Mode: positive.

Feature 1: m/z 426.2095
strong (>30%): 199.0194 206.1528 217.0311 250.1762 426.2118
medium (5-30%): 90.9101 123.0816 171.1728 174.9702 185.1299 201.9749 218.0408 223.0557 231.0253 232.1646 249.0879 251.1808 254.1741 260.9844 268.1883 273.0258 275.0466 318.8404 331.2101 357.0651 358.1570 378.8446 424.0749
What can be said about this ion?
Precursor loses C6H8O6 to 250.1762. RT = 4.5 min

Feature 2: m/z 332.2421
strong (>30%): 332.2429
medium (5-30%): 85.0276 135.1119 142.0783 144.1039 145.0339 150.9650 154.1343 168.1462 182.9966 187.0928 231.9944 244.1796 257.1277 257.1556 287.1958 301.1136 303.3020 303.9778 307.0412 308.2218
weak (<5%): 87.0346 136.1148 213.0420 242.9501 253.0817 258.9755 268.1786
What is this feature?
Ion formula C17H34NO5+; adduct and structure open. A better scan would help confirm this. RT = 4.5 min

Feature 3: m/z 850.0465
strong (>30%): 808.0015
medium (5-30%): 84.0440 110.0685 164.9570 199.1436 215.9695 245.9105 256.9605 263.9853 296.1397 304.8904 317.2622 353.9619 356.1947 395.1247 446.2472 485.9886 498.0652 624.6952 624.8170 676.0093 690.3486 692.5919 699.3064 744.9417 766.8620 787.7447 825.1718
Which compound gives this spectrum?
Small ions: 84.0440 C4H6NO+. RT = 4.6 min

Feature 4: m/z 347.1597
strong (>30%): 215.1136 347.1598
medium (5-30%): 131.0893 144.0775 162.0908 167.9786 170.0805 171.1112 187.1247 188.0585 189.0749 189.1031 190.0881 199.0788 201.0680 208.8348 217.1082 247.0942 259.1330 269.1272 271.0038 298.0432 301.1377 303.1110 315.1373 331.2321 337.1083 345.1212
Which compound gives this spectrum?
Ion formula probably C18H23N2O5+. A better scan would help confirm this. RT = 4.7 min

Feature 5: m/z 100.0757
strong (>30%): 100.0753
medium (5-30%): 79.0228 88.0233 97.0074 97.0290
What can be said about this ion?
Ion formula probably C5H10NO+. Another ion of the same compound would help confirm this. RT = 4.7 min

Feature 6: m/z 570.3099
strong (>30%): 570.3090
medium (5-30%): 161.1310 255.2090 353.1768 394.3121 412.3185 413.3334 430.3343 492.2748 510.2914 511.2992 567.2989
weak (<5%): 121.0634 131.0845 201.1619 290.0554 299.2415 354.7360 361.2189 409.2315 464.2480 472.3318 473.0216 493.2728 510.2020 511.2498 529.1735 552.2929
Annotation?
Ion formula probably C29H48NO8S+. A better scan would help confirm this. RT = 4.7 min

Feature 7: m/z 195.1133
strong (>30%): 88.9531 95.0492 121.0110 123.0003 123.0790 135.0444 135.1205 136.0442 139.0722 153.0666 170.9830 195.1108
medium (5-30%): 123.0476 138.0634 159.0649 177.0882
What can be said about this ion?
Precursor loses C3H6 to 153.0666. Small ions: 95.0492 C6H7O+. RT = 4.7 min

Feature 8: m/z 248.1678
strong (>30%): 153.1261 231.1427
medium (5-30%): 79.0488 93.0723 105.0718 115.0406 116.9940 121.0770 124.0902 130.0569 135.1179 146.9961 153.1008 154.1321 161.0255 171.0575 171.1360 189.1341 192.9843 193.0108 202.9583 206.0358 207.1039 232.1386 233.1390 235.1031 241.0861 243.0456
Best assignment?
Ion formula probably C12H26NO2S+. A better scan would help confirm this. Much of the strong signal is not assigned to this ion. RT = 4.8 min

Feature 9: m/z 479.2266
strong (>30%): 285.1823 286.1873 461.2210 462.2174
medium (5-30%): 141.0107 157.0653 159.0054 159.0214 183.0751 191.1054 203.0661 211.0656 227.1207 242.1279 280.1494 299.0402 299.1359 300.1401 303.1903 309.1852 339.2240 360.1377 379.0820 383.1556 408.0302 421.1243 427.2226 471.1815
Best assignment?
Ion formula probably C25H35O9+. A better scan would help confirm this. RT = 4.8 min

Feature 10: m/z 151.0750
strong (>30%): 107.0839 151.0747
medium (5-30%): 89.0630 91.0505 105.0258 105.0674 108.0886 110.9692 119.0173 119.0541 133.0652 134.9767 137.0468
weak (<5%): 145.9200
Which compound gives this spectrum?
Likely formula C9H10O2 ([M+H]+, ion C9H11O2+). RT = 4.8 min

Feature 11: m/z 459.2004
strong (>30%): 283.1692 [C19H23O2+]
medium (5-30%): 136.0451 141.0038 155.1106 184.0025 193.1223 [C12H17O2+] 194.1045 207.0601 207.0778 219.0486 [C8H11O7+] 221.0932 223.1124 238.0784 240.1139 [C16H16O2+•] 245.0073 250.1324 265.1583 [C19H21O+] 284.1735 285.1812 348.1437 349.1758 356.9453 357.0598 445.1728 457.2501 459.2054
weak (<5%): 195.1184 409.7651
Which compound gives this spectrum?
Ion formula probably C25H31O8+. (p = 0.77). RT = 4.8 min

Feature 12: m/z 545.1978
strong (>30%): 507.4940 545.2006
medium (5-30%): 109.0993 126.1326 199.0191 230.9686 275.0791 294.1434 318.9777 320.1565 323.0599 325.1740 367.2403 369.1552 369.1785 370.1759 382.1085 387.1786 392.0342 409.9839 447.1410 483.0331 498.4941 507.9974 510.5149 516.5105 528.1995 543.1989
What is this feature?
Ion formula probably C26H34NaO11+. A better scan would help confirm this. RT = 4.8 min

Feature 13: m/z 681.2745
strong (>30%): 299.1408 429.1664
medium (5-30%): 174.0915 211.0396 219.1144 224.1064 225.1009 238.1139 253.1366 [C13H20F2NaO+] 257.1270 271.1443 276.0855 [C14H14NO5+] 285.1247 286.1271 294.1332 300.1445 301.1526 311.1399 331.1247 341.1115 369.1483 411.1501 412.1367 427.2614 429.1245 430.1638 649.2485 [C37H36F2N2NaO5+ loss of CH4O] 681.2686 [C38H40F2N2NaO6+ precursor]
Best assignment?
Tentatively Paroxetine, Fc1ccc(C2CCNCC2COc2ccc3c(c2)OCO3)cc1 or a related isomer (C19H20FNO3, [2M+Na]+). Another ion of the same compound would help confirm this. (p = 0.56). RT = 4.8 min

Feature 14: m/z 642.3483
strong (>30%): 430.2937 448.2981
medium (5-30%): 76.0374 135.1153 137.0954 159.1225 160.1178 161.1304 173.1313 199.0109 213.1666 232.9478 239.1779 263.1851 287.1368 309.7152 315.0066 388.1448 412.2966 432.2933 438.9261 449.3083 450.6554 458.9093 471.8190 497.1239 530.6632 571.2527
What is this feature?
Ion formula probably C32H52NO12+. RT = 4.9 min

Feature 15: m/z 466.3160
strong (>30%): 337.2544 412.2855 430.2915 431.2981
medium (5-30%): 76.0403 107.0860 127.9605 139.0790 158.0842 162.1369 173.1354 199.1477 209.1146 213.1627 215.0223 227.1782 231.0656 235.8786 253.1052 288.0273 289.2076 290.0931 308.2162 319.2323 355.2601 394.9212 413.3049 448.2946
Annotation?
Ion formula C26H44NO6+; adduct and structure open. RT = 4.9 min

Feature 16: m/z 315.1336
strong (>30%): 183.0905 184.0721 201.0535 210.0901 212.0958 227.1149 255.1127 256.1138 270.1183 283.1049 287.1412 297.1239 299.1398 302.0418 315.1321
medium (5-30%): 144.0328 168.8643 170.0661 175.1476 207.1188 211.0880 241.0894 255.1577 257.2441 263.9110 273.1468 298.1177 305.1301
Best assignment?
Precursor loses C2H4O2 to 255.1127, C5H8O4 to 183.0905. RT = 4.9 min

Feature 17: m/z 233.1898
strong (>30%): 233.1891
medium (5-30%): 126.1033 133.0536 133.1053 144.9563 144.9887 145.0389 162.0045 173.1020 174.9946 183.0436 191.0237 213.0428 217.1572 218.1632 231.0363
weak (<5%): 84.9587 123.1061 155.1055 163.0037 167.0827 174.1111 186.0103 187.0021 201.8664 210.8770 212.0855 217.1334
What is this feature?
Ion formula probably C16H25O+. RT = 5.0 min

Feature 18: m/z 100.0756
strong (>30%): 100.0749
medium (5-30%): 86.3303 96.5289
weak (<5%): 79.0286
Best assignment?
Ion formula probably C5H10NO+. A better scan would help confirm this. RT = 5.0 min

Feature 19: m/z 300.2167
strong (>30%): 128.0700 [C6H10NO2+] 142.0884 188.0913 [C8H14NO4+] 300.2154 [C16H30NO4+ precursor]
medium (5-30%): 85.0288 [C4H5O2+] 123.1172 [C9H15+] 128.0220 129.0703 [C10H9+] 157.0560 159.1208 172.9775 180.0681 192.1849 196.0942 197.1173 [C11H17O3+] 208.9936 216.9624 238.1532 241.1374 247.0789 253.1072 254.2114 [C15H28NO2+ loss of CH2O2] 255.2142 260.2617
weak (<5%): 100.0751 [C5H10NO+] 101.0832 187.1070 270.0006
Which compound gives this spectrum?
Likely formula C16H29NO4 ([M+H]+, ion C16H30NO4+). (p = 0.78). RT = 5.0 min

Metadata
Sample origin: Homo sapiens
Instrument: maXis 4G
Preparation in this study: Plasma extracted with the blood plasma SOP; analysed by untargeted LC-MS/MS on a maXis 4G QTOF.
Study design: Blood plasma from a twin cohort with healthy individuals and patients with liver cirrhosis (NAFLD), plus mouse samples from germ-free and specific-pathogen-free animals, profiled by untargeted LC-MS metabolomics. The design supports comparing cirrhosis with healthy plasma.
Clinical group: healthy
Material: blood plasma
Study: Nobel twin study blood plasma
Accession: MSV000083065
